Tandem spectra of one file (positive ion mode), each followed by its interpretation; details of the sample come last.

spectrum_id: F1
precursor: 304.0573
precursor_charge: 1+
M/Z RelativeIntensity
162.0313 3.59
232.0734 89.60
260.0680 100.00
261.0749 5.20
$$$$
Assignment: Best ion formula, uncertain: C16H11NNaO4+. (p = 0.57). Elutes at 0.5 min.
Peak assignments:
  260.0680 = C15H11NNaO2+ (loss of CO2)
  232.0734 = C14H11NNaO+ (loss of C2O3)
Structure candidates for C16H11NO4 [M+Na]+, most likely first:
  O=C(O)C(=O)N1c2ccccc2CC(=O)c2ccccc21 (in silico) (0.06)
  O=C(O)C(=O)N1c2ccccc2C2OC2c2ccccc21 (in silico) (0.04)
  something else (0.90)

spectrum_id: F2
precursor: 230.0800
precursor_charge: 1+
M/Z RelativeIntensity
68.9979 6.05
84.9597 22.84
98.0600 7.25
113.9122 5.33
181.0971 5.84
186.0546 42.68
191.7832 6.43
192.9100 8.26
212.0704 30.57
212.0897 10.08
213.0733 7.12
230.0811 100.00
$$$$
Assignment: Best ion formula, uncertain: C13H12NO3+. (p = 0.68). Elutes at 1.1 min.
Peak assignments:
  230.0811 = C13H12NO3+ (precursor)
  212.0704 = C13H10NO2+ (loss of H2O)
  186.0546 = C11H8NO2+ (loss of C2H4O)
  98.0600 = C5H8NO+ (loss of C8H4O2)
  68.9979 = C3HO2+ (loss of C10H11NO)

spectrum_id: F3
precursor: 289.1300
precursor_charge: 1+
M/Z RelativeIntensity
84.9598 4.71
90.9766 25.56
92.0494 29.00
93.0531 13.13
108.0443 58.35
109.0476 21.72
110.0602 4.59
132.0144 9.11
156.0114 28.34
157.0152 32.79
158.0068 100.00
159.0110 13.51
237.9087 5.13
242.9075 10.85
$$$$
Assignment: Low-mass fragments fit 108.0443 C6H6NO+, 92.0494 C6H6N+. Elutes at 2.1 min.

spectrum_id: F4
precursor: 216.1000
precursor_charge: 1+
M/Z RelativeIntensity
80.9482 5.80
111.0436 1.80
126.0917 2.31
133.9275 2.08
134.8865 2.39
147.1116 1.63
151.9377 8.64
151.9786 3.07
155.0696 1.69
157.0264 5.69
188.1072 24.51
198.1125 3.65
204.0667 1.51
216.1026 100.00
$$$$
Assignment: Ion C13H14NO2+, likely [M+H]+ of C13H13NO2; structure open. Elutes at 2.8 min.

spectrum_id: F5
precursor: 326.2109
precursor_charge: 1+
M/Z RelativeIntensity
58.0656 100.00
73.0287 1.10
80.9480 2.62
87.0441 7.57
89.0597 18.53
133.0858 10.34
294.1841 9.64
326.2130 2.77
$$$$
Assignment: Best ion formula, uncertain: C21H28NO2+. (p = 0.68). Elutes at 2.8 min.
Peak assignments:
  326.2130 = C21H28NO2+ (precursor)
  87.0441 = C4H7O2+
  58.0656 = C3H8N+

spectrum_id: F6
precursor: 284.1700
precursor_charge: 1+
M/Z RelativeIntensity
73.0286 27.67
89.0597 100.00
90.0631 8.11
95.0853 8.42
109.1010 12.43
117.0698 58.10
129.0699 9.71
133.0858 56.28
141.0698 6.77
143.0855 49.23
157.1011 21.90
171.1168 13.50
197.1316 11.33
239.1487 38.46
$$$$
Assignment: Best ion formula, uncertain: C11H26NO7+. This ion alone may not settle the call. (p = 0.81). Elutes at 3.5 min.
Peak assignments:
  239.1487 = C10H23O6+ (loss of CH3NO)
  141.0698 = C11H9+ (loss of H17NO7)
  133.0858 = C6H13O3+ (loss of C5H13NO4)
  129.0699 = C10H9+ (loss of CH17NO7)
  117.0698 = C9H9+ (loss of C2H17NO7)
  109.1010 = C8H13+ (loss of C3H13NO7)
  95.0853 = C7H11+ (loss of C4H15NO7)
  89.0597 = C4H9O2+ (loss of C7H17NO5)
  73.0286 = C3H5O2+

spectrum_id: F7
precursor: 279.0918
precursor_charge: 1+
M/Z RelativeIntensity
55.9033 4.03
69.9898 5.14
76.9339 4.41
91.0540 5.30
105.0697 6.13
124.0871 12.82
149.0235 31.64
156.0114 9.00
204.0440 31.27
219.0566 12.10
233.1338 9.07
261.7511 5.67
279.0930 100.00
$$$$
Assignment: Low-mass fragments fit 124.0871 C6H10N3+. Elutes at 6.3 min.

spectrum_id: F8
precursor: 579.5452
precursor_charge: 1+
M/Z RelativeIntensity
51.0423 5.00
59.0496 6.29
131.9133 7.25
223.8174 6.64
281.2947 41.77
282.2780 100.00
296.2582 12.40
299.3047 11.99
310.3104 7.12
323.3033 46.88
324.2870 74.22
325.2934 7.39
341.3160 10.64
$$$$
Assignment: Ion C36H71N2O3+, likely [M+H]+ of C36H70N2O3; structure open. Elutes at 6.6 min.

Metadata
Acquired on: Q Exactive
Preparation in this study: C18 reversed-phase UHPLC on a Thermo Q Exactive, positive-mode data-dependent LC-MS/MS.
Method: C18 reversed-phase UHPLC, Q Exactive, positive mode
Material: standard mix
Run type: standard
Project: EMP 500 Metabolomics
Tags: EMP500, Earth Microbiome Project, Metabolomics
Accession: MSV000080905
